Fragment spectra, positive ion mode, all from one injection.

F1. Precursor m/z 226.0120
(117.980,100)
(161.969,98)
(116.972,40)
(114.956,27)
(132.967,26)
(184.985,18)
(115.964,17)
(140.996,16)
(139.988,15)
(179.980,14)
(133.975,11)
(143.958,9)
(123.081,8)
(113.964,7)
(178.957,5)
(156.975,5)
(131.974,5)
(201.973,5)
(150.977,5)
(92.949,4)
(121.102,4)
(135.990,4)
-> Reads as inorganic or metal-containing ion. RT 14.7 min.

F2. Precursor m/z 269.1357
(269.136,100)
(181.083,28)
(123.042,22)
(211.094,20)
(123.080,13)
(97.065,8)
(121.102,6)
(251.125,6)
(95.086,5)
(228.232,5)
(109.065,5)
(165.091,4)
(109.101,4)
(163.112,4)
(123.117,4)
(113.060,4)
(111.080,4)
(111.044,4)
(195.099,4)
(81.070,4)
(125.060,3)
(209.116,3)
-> C12H22NaO5+; most likely C12H22O5 as [M+Na]+. No structure assigned. RT 14.7 min.
Fragment ions: 81.070: C6H9+; 95.086: C7H11+; 97.065: C6H9O+; 109.065: C7H9O+; 109.101: C8H13+; 111.044: C6H7O2+; 111.080: C7H11O+; 113.060: C6H9O2+; 123.042: C5H8NaO2+; 123.117: C9H15+; 125.060: C7H9O2+; 163.112: C11H15O+; 165.091: C10H13O2+; 181.083: C8H14NaO3+; 195.099: C9H16NaO3+; 209.116: C10H18NaO3+; 211.094: C9H16NaO4+; 251.125: C12H20NaO4+; 269.136: precursor

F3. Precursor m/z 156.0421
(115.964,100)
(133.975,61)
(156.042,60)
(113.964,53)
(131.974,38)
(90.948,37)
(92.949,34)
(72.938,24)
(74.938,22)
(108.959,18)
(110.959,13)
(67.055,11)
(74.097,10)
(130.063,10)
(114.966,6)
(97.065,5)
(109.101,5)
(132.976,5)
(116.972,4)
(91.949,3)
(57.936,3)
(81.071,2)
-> Reads as inorganic or metal-containing ion. RT 14.7 min.

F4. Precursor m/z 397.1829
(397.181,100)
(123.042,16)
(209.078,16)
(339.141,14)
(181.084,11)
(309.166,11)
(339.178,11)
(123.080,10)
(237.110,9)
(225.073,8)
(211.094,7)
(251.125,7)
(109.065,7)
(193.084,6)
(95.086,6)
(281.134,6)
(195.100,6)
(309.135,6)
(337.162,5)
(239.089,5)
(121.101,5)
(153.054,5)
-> Losses from the precursor: C2H4O2 to 337.162, C6H10O4 to 251.125. Low-mass fragments fit 109.065 C7H9O+, 95.086 C7H11+. No formula scored well. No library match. RT 14.7 min.

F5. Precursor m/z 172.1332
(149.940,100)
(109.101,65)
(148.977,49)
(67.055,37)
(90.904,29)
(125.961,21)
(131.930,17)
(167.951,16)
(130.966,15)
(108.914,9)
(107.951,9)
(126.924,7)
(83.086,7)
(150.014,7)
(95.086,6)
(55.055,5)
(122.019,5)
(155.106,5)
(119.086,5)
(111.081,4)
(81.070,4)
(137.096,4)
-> C9H18NO2+; most likely C9H14O2 as [M+NH4]+. No structure assigned. Some main peaks are unassigned, so the spectrum may be mixed. RT 14.7 min.

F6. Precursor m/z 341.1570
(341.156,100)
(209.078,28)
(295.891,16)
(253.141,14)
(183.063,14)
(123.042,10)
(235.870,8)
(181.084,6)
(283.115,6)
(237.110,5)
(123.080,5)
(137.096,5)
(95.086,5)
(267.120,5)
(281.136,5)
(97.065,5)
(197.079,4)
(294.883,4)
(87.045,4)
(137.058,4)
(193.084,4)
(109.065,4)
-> Losses from the precursor: C2H4O2 to 281.136. Low-mass fragments fit 109.065 C7H9O+, 97.065 C6H9O+, 95.086 C7H11+, 87.045 C4H7O2+. No formula scored well. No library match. RT 14.7 min.

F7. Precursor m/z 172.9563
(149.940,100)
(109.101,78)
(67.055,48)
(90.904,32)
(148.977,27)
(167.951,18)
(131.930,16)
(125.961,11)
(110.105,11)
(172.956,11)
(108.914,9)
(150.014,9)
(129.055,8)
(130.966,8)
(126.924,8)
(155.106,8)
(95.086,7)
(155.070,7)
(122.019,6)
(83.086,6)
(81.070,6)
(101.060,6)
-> Likely iron adduct ion: FeC4H6N2Cl+. This scan alone may not settle the call. RT 14.7 min.

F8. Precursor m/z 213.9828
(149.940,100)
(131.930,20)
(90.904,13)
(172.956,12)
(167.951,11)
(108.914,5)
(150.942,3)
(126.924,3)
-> Reads as inorganic or metal-containing ion. RT 14.7 min.

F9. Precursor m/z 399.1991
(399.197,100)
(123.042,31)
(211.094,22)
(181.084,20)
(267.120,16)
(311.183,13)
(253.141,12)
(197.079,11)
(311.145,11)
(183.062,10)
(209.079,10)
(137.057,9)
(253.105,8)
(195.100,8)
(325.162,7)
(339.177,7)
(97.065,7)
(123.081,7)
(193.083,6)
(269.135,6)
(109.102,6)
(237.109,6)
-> Losses from the precursor: C6H10O4 to 253.141. Low-mass fragments fit 109.102 C8H13+, 97.065 C6H9O+. No formula scored well. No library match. RT 14.7 min.

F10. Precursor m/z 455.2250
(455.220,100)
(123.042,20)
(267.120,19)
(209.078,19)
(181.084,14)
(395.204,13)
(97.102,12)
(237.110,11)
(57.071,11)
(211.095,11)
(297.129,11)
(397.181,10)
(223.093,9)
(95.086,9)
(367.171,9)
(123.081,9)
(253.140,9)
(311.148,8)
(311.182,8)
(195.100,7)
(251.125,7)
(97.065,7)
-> Losses from the precursor: C2H4O2 to 395.204. Low-mass fragments fit 97.102 C7H13+, 97.065 C6H9O+, 95.086 C7H11+, 57.071 C4H9+. No formula scored well. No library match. RT 14.7 min.

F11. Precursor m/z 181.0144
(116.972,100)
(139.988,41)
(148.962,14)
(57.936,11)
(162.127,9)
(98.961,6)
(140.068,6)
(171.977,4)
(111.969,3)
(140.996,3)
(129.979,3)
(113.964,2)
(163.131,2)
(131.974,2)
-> Reads as inorganic or metal-containing ion. RT 14.7 min.

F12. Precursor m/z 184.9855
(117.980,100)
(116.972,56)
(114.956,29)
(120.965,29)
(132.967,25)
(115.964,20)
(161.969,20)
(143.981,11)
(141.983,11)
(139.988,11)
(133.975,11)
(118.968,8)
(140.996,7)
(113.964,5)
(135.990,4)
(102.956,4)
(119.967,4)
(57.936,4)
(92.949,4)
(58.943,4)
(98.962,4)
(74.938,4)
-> Reads as inorganic or metal-containing ion. RT 14.7 min.

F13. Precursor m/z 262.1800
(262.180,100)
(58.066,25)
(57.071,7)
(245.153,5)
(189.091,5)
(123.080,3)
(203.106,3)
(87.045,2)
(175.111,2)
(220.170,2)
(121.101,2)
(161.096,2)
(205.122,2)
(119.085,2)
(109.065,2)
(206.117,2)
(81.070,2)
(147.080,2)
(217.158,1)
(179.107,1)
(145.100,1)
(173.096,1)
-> C16H24NO2+; most likely C16H23NO2 as [M+H]+. No structure assigned. RT 14.7 min.
Fragment ions: 57.071: C4H9+; 58.066: C3H8N+; 81.070: C6H9+; 87.045: C4H7O2+; 109.065: C7H9O+; 119.085: C9H11+; 147.080: C10H11O+; 161.096: C11H13O+; 173.096: C12H13O+; 175.111: C12H15O+; 179.107: C11H15O2+; 189.091: C12H13O2+; 217.158: C15H21O+; 220.170: C14H22NO+; 262.180: precursor

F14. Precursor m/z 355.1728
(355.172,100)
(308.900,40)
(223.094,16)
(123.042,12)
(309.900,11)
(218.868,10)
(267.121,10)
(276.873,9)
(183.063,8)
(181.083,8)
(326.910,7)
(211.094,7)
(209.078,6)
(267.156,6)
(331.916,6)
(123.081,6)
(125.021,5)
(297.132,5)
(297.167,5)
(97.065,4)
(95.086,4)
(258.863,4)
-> C16H28NaO7+; most likely C16H28O7 as [M+Na]+. No structure assigned. RT 14.7 min.

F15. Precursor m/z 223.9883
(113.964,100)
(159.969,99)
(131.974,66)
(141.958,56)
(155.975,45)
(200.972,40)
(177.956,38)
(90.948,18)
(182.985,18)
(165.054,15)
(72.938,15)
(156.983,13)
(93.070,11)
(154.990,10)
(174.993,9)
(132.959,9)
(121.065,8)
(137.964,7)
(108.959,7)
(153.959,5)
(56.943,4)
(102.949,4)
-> Reads as inorganic or metal-containing ion. RT 14.7 min.

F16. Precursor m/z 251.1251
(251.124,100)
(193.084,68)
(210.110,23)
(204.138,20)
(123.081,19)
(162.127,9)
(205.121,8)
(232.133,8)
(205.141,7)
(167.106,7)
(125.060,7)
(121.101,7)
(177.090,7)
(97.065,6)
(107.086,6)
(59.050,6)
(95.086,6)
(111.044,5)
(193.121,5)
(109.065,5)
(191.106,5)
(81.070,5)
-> Losses from the precursor: CH2O2 to 205.121. Low-mass fragments fit 107.086 C8H11+, 97.065 C6H9O+, 95.086 C7H11+, 81.070 C6H9+, 59.050 C3H7O+. No formula scored well. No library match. RT 14.7 min.

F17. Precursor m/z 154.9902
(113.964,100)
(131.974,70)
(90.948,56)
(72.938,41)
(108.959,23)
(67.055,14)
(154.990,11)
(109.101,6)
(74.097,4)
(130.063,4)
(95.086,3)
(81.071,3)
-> Reads as inorganic or metal-containing ion. RT 14.7 min.

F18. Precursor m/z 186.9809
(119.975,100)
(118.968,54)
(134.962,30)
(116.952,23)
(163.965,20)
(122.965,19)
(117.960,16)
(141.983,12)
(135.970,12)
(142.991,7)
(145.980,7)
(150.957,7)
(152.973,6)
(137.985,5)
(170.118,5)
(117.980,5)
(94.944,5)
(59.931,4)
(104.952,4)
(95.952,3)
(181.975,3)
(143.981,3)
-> Reads as inorganic or metal-containing ion. RT 14.7 min.

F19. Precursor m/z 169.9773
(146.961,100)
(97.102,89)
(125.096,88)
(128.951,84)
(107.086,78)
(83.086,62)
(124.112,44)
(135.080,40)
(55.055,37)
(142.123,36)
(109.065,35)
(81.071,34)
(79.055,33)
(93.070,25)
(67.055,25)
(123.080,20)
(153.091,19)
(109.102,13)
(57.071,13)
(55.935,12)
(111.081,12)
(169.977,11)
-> Reads as inorganic or metal-containing ion. This scan alone may not settle the call. RT 14.7 min.

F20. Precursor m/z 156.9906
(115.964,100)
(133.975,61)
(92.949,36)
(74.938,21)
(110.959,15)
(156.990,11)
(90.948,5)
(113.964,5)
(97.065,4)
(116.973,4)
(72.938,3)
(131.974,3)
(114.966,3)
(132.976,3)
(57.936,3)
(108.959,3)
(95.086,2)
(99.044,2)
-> Reads as inorganic or metal-containing ion. RT 14.7 min.

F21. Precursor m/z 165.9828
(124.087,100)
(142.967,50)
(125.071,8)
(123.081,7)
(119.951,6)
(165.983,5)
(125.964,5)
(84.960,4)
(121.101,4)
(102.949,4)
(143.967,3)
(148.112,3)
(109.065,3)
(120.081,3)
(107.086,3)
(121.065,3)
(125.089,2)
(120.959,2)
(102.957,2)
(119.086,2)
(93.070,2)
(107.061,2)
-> Reads as inorganic or metal-containing ion. This scan alone may not settle the call. RT 14.8 min.

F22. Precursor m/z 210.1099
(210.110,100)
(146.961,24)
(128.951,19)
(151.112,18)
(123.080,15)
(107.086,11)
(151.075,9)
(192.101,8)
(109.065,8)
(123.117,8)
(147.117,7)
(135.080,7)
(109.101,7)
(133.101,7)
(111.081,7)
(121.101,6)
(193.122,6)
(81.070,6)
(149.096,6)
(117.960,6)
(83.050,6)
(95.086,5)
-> The ion is C9H17NNaO3+. Another ion of the same compound would help confirm this. RT 14.8 min.

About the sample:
Listed for the study as a whole: Synechococcus, environmental samples
Mass spectrometer: Q Exactive
Sample metadata: method: Pos mode, MS2
Data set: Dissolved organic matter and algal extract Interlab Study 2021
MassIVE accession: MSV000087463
